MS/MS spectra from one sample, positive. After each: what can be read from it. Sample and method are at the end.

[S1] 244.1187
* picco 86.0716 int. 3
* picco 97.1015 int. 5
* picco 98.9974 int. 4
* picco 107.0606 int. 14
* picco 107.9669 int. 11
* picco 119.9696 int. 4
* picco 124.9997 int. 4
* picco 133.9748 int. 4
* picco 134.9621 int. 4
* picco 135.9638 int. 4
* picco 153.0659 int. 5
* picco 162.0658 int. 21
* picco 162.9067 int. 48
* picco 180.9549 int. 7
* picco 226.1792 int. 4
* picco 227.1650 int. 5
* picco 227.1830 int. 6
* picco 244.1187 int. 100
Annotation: Low-mass fragments fit 162.0658 C8H8N3O+, 107.0606 C6H7N2+, 97.1015 C7H13+, 86.0716 C3H8N3+. It comes off at 7.3 min.

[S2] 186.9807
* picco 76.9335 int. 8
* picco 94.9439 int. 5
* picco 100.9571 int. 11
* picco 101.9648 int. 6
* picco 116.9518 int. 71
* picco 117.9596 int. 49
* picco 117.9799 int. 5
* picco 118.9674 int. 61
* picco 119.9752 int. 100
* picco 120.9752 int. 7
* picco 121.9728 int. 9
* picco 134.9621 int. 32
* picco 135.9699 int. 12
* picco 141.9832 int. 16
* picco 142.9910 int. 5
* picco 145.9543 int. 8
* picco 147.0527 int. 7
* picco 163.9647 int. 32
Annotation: Likely inorganic or metal-containing ion. It comes off at 7.4 min.

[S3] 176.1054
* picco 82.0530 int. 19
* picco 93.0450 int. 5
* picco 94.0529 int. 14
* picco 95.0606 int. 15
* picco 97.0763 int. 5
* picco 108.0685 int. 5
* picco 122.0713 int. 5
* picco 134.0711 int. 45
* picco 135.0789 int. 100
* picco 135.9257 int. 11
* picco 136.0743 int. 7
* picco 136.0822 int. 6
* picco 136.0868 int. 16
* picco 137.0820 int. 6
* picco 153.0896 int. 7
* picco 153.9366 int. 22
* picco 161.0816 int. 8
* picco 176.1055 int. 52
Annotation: Low-mass fragments fit 137.0820 C6H9N4+, 136.0868 C7H10N3+, 134.0711 C7H8N3+, 122.0713 C6H8N3+, 97.0763 C5H9N2+. It comes off at 7.4 min.

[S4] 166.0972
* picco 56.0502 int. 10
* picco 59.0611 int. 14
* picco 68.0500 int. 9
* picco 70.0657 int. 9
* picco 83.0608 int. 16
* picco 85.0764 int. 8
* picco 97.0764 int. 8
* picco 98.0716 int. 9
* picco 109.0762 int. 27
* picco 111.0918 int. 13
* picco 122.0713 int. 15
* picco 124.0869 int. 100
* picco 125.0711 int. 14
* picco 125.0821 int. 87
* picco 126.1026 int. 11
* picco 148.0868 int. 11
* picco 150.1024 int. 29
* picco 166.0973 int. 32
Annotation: Likely formula C8H11N3O ([M+H]+, ion C8H12N3O+). This scan alone may not settle the call. It comes off at 7.4 min.
Peak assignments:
- m/z 56.0502 C3H6N+
- m/z 59.0611 C2H7N2+
- m/z 68.0500 C4H6N+ (loss of C4H6N2O)
- m/z 70.0657 C4H8N+ (loss of C4H4N2O)
- m/z 83.0608 C4H7N2+ (loss of C4H5NO)
- m/z 85.0764 C4H9N2+ (loss of C4H3NO)
- m/z 97.0764 C5H9N2+ (loss of C3H3NO)
- m/z 98.0716 C4H8N3+ (loss of C4H4O)
- m/z 109.0762 C6H9N2+ (loss of C2H3NO)
- m/z 111.0918 C6H11N2+ (loss of C2HNO)
- m/z 122.0713 C6H8N3+ (loss of C2H4O)
- m/z 124.0869 C6H10N3+ (loss of C2H2O)
- m/z 125.0711 C6H9N2O+ (loss of C2H3N)
- m/z 148.0868 C8H10N3+ (loss of H2O)
- m/z 166.0973 C8H12N3O+ precursor
Possible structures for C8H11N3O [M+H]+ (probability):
- N-(2,5-dimethylpyrimidin-4-yl)acetamide, CC(=O)Nc1nc(C)ncc1C (in silico) (0.08)
- CC(=O)Nc1cnc(C)nc1C (in silico) (0.04)
- CC(=O)Nc1nc(C)cnc1C (in silico) (0.03)
- not listed (0.85)

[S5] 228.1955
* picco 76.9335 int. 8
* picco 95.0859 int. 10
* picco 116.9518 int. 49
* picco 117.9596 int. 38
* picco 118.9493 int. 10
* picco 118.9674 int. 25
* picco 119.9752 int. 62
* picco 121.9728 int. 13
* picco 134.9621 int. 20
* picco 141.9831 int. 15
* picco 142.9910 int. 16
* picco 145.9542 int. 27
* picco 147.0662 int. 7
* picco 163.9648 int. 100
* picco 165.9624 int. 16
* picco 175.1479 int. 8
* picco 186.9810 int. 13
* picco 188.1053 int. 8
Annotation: Ion formula probably C13H26NO2+. Much of the strong signal is not assigned to this ion. It comes off at 7.4 min.

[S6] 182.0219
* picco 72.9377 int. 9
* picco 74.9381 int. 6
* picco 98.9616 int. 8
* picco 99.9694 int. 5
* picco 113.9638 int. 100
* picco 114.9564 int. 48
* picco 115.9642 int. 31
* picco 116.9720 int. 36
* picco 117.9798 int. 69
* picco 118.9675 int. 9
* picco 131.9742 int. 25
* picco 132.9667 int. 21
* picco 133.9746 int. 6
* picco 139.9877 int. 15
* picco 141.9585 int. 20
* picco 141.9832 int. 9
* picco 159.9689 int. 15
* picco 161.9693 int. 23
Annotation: Likely inorganic or metal-containing ion. It comes off at 7.4 min.

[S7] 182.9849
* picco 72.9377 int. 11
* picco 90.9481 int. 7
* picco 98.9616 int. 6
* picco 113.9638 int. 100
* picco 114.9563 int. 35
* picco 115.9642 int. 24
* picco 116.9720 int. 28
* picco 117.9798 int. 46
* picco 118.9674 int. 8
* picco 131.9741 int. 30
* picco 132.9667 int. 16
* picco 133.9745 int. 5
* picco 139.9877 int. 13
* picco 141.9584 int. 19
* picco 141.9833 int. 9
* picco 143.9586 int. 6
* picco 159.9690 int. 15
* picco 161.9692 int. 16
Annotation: Likely inorganic or metal-containing ion. It comes off at 7.4 min.

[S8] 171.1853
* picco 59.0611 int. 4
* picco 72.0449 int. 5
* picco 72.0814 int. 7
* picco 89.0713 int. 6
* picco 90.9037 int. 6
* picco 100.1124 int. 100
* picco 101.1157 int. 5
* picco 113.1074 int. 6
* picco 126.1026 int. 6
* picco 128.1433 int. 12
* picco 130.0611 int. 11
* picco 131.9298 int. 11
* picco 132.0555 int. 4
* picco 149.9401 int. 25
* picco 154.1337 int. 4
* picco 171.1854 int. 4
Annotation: Likely formula C10H22N2 ([M+H]+, ion C10H23N2+). It comes off at 7.5 min.
Peak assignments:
- m/z 59.0611 C2H7N2+
- m/z 72.0814 C4H10N+ (loss of C6H13N)
- m/z 100.1124 C6H14N+ (loss of C4H9N)
- m/z 113.1074 C6H13N2+ (loss of C4H10)
- m/z 128.1433 C8H18N+ (loss of C2H5N)
- m/z 171.1854 C10H23N2+ precursor

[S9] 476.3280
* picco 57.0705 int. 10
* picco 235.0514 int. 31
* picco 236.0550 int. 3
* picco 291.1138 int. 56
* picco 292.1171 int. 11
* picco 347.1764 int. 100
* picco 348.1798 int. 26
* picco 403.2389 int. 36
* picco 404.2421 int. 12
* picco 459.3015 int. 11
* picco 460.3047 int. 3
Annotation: [M+NH4]+ of C28H43O3P; best candidate, uncertain: bis(2,4-ditert-butylphenyl) hydrogen phosphite, CC(C)(C)c1ccc(OP(O)Oc2ccc(C(C)(C)C)cc2C(C)(C)C)c(C(C)(C)C)c1. Class: Benzene and substituted derivatives. It comes off at 7.5 min.
Peak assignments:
- m/z 57.0705 C4H9+
- m/z 235.0514 C12H12O3P+
- m/z 291.1138 C16H20O3P+
- m/z 347.1764 C20H28O3P+
- m/z 403.2389 C24H36O3P+ (loss of C4H11N)
- m/z 459.3015 C28H44O3P+ (loss of NH3)
Possible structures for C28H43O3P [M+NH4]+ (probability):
- bis(2,4-ditert-butylphenyl) hydrogen phosphite, CC(C)(C)c1ccc(OP(O)Oc2ccc(C(C)(C)C)cc2C(C)(C)C)c(C(C)(C)C)c1 (0.59)
- not listed (0.41)

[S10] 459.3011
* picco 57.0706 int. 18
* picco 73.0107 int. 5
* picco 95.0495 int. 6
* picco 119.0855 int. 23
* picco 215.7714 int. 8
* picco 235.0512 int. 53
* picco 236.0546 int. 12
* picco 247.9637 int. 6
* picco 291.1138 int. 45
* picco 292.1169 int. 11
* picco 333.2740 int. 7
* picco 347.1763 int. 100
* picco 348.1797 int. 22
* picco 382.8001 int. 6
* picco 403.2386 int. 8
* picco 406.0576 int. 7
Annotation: Likely formula C28H43O3P ([M+H]+, ion C28H44O3P+). Class: Benzene and substituted derivatives. It comes off at 7.5 min.
Peak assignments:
- m/z 57.0706 C4H9+
- m/z 119.0855 C9H11+
- m/z 235.0512 C12H12O3P+
- m/z 291.1138 C16H20O3P+
- m/z 347.1763 C20H28O3P+
Possible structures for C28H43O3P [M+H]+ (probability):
- bis(2,4-ditert-butylphenyl) hydrogen phosphite, CC(C)(C)c1ccc(OP(O)Oc2ccc(C(C)(C)C)cc2C(C)(C)C)c(C(C)(C)C)c1 (0.49)
- bis(3,5-ditert-butylphenyl) hydrogen phosphite, CC(C)(C)c1cc(OP(O)Oc2cc(C(C)(C)C)cc(C(C)(C)C)c2)cc(C(C)(C)C)c1 (0.03)
- bis(3,4-ditert-butylphenyl) hydrogen phosphite, CC(C)(C)c1ccc(OP(O)Oc2ccc(C(C)(C)C)c(C(C)(C)C)c2)cc1C(C)(C)C (0.03)
- not listed (0.45)

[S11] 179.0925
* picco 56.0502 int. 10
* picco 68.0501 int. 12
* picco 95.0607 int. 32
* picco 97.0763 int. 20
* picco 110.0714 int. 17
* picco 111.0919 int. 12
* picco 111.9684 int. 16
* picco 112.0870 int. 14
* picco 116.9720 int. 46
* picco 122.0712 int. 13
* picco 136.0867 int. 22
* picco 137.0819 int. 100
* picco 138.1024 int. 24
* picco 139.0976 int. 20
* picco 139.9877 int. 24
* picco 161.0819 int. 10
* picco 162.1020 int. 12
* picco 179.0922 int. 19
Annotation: Likely formula C8H10N4O ([M+H]+, ion C8H11N4O+). This scan alone may not settle the call. It comes off at 7.5 min.
Peak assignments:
- m/z 56.0502 C3H6N+
- m/z 68.0501 C4H6N+
- m/z 95.0607 C5H7N2+ (loss of C3H4N2O)
- m/z 97.0763 C5H9N2+ (loss of C3H2N2O)
- m/z 110.0714 C5H8N3+ (loss of C3H3NO)
- m/z 111.0919 C6H11N2+ (loss of C2N2O)
- m/z 112.0870 C5H10N3+ (loss of C3HNO)
- m/z 122.0712 C6H8N3+ (loss of C2H3NO)
- m/z 136.0867 C7H10N3+ (loss of HNCO)
- m/z 137.0819 C6H9N4+ (loss of C2H2O)
- m/z 161.0819 C8H9N4+ (loss of H2O)
- m/z 179.0922 C8H11N4O+ precursor

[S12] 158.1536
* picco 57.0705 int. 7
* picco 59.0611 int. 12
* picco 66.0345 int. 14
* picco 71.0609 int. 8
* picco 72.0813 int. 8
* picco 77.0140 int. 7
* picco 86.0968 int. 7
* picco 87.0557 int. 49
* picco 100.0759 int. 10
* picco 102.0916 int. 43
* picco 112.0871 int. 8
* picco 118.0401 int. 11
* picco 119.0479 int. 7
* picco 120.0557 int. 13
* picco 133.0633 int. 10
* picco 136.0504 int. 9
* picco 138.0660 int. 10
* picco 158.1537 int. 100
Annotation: Likely formula C9H19NO ([M+H]+, ion C9H20NO+). It comes off at 7.5 min.

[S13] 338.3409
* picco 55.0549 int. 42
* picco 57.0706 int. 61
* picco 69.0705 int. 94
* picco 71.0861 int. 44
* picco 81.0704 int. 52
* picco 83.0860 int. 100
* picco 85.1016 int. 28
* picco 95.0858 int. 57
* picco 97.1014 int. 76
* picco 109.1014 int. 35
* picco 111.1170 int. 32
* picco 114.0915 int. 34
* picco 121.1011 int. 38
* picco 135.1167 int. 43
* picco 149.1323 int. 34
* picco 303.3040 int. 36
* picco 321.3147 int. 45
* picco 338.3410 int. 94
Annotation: Tentatively the lipid FA 22:1 amide (C22H43NO, [M+H]+). It comes off at 7.5 min.
Peak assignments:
- m/z 55.0549 C4H7+
- m/z 57.0706 C4H9+
- m/z 69.0705 C5H9+
- m/z 71.0861 C5H11+
- m/z 81.0704 C6H9+
- m/z 83.0860 C6H11+
- m/z 85.1016 C6H13+
- m/z 95.0858 C7H11+
- m/z 97.1014 C7H13+
- m/z 109.1014 C8H13+
- m/z 111.1170 C8H15+
- m/z 114.0915 C6H12NO+
- m/z 121.1011 C9H13+
- m/z 135.1167 C10H15+
- m/z 149.1323 C11H17+
- m/z 303.3040 C22H39+ (loss of H2O + NH3)
- m/z 321.3147 C22H41O+ (loss of NH3)
- m/z 338.3410 C22H44NO+ precursor

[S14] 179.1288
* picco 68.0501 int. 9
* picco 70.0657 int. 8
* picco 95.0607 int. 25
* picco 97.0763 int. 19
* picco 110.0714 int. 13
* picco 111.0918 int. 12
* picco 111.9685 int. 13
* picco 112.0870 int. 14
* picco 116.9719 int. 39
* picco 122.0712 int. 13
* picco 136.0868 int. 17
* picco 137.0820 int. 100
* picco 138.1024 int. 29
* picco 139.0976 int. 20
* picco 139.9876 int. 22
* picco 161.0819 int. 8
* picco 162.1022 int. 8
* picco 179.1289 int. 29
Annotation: Likely formula C9H14N4 ([M+H]+, ion C9H15N4+). It comes off at 7.6 min.
Peak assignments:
- m/z 68.0501 C4H6N+
- m/z 70.0657 C4H8N+
- m/z 95.0607 C5H7N2+ (loss of C4H8N2)
- m/z 97.0763 C5H9N2+ (loss of C4H6N2)
- m/z 110.0714 C5H8N3+ (loss of C4H7N)
- m/z 111.0918 C6H11N2+ (loss of C3H4N2)
- m/z 112.0870 C5H10N3+ (loss of C4H5N)
- m/z 122.0712 C6H8N3+ (loss of C3H7N)
- m/z 136.0868 C7H10N3+ (loss of C2H5N)
- m/z 137.0820 C6H9N4+ (loss of C3H6)
- m/z 138.1024 C7H12N3+ (loss of C2H3N)
- m/z 139.0976 C6H11N4+ (loss of C3H4)
- m/z 162.1022 C9H12N3+ (loss of NH3)
- m/z 179.1289 C9H15N4+ precursor

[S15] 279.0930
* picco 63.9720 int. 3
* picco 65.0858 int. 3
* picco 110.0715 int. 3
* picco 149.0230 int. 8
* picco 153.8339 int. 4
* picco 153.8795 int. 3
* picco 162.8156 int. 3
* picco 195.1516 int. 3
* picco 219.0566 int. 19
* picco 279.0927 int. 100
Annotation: Ion formula C18H16OP+; adduct and structure open. This scan alone may not settle the call. It comes off at 7.6 min.

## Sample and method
Organism: Homo sapiens
Instrument: Q Exactive
Study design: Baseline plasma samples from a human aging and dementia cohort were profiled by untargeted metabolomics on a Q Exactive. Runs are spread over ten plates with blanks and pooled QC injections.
Material: blood plasma
Study: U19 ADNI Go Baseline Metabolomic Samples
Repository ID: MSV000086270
